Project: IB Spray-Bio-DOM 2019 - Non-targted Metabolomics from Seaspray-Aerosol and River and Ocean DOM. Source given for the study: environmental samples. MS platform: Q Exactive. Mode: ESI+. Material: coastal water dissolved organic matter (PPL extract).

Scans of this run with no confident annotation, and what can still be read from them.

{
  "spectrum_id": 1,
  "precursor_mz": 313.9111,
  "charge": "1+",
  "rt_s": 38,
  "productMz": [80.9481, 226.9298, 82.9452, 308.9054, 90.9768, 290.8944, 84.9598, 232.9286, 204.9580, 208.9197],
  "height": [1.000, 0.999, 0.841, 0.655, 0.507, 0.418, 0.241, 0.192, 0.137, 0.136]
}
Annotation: Likely inorganic or metal-containing ion.

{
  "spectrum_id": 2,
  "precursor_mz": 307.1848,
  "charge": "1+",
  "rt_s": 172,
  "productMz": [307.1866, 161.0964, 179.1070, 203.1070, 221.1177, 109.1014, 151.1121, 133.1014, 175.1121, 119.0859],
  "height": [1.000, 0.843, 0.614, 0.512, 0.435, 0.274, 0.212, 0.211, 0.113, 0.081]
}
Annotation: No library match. No confident formula. By mass alone: 151.1121 C10H15O+, 133.1014 C10H13+, 119.0859 C9H11+, 109.1014 C8H13+.

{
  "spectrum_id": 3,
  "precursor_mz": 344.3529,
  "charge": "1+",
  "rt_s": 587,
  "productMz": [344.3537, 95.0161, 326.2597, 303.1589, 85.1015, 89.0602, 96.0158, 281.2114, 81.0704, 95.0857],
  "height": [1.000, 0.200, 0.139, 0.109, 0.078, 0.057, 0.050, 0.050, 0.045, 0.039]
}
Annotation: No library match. No confident formula. By mass alone: 95.0857 C7H11+, 89.0602 C4H9O2+, 85.1015 C6H13+, 81.0704 C6H9+. Often a marker: 89.0602 (polyethylene glycol unit); isomers are possible.
